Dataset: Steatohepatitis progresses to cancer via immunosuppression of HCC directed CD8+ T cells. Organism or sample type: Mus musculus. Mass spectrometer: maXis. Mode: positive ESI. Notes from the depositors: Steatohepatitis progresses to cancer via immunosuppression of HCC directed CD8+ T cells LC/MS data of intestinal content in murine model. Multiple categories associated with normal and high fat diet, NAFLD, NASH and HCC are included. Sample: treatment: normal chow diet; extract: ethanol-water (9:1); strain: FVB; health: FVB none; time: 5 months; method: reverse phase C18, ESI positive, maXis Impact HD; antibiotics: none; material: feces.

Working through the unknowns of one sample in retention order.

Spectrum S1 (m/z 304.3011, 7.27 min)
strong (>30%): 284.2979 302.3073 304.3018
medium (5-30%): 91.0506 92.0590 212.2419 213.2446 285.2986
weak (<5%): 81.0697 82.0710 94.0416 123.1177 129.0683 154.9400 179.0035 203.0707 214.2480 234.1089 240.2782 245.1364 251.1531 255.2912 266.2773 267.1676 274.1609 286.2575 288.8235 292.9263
Ion formula C21H38N+; adduct and structure open. A better scan would help confirm this.

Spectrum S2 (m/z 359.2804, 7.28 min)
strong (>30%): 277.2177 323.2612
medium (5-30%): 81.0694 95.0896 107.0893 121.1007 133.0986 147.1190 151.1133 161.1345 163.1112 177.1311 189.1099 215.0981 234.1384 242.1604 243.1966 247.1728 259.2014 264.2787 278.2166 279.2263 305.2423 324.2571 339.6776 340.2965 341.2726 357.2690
Tentative composition C20H39O5+.

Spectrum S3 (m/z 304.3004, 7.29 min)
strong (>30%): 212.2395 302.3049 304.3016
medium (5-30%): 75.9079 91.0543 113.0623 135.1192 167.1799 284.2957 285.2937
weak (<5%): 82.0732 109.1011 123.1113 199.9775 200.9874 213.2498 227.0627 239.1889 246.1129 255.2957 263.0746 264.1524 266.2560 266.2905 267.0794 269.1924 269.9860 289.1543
Tentative composition C21H38N+.

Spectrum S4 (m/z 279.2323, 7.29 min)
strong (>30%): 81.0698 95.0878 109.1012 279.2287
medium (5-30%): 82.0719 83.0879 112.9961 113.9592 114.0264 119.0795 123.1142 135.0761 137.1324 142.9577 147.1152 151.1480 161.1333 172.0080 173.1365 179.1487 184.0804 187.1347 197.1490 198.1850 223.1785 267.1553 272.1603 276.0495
By mass alone: 161.1333 C12H17+, 151.1480 C11H19+, 137.1324 C10H17+, 109.1012 C8H13+, 81.0698 C6H9+.

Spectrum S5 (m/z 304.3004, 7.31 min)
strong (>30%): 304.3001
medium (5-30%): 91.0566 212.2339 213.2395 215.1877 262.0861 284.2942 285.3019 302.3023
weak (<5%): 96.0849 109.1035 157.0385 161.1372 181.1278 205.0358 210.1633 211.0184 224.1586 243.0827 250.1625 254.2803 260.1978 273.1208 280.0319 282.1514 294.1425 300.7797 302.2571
Tentative composition C21H38N+.

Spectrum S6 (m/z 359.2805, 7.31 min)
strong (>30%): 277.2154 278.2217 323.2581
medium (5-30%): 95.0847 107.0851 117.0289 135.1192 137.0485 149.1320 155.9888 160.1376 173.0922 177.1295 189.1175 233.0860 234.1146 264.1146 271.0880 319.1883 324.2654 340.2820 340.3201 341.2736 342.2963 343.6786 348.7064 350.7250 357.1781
By mass alone: 107.0851 C8H11+.

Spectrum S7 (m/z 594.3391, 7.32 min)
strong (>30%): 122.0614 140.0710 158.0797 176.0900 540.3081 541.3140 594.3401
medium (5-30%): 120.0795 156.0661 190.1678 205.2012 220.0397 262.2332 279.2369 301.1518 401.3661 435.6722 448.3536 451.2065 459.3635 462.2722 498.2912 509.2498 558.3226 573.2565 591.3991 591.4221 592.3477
Mass differences fit 3 H2O to 540.3081. By mass alone: 122.0614 C7H8NO+.

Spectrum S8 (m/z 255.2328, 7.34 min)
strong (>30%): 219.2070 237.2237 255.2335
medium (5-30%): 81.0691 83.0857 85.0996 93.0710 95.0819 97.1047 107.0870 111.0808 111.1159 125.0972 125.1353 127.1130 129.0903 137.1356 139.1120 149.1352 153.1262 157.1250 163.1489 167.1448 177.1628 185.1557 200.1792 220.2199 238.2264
Ion formula C16H31O2+; adduct and structure open.

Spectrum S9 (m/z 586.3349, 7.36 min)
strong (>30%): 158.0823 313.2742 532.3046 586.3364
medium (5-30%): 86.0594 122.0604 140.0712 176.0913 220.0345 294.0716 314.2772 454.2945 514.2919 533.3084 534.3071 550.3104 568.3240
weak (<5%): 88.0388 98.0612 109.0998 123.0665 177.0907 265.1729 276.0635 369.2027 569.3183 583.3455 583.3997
Ion C26H53NO11P+, likely [M+H]+ of C26H52NO11P; structure open. Likely class: Glycerophospholipids. Confidence 0.78.
Assigned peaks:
- m/z 122.0604 C7H8NO+
- m/z 140.0712 C7H10NO2+
- m/z 158.0823 C7H12NO3+
- m/z 276.0635 C10H15NO6P+
- m/z 313.2742 C19H37O3+
- m/z 454.2945 C21H45NO7P+
- m/z 532.3046 C26H47NO8P+ loss of 3 H2O
- m/z 568.3240 C26H51NO10P+ loss of H2O
- m/z 586.3364 precursor

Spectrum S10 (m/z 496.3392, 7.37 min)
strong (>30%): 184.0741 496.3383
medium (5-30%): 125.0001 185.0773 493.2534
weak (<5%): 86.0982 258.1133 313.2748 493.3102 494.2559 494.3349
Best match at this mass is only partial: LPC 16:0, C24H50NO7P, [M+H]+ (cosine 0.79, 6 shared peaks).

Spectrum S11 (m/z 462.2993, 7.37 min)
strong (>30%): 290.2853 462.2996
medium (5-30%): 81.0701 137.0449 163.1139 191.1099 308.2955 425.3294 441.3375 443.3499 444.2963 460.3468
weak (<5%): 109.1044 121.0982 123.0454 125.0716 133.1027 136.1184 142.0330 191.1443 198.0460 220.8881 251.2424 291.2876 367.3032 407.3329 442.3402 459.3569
Tentative composition C23H45NO6P+. A better scan would help confirm this.

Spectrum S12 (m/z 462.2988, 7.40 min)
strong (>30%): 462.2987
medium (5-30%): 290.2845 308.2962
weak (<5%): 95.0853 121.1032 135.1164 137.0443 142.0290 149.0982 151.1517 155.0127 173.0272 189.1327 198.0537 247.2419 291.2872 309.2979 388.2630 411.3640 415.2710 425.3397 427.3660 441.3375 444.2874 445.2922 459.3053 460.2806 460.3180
Probably LPE O-18:3, C23H44NO6P, as [M+H]+. Confidence 0.84.
Assigned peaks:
- m/z 95.0853 C7H11+
- m/z 198.0537 C5H13NO5P+
- m/z 247.2419 C18H31+
- m/z 290.2845 C20H36N+
- m/z 308.2962 C20H38NO+
- m/z 388.2630 C20H39NO4P+ loss of C3H6O2
- m/z 444.2874 C23H43NO5P+ loss of H2O
- m/z 462.2987 precursor

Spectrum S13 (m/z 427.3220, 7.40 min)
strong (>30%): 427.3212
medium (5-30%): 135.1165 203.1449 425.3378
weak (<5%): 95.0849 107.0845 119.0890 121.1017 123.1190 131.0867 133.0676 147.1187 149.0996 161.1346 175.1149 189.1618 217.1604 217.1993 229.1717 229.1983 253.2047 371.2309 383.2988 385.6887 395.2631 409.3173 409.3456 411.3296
Tentative composition C28H43O3+.

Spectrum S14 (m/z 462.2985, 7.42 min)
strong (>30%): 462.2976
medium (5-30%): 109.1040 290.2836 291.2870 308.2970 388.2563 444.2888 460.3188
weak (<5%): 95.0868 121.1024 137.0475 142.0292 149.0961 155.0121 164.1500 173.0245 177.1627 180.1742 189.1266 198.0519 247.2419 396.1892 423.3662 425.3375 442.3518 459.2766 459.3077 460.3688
Tentative composition C23H45NO6P+. A better scan would help confirm this.

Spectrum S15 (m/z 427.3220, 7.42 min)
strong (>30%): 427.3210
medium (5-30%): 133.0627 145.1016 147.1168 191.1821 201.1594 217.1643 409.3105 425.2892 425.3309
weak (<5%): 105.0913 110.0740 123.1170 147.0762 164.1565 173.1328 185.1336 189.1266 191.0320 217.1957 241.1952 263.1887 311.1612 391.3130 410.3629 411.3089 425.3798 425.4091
Tentative composition C28H43O3+.
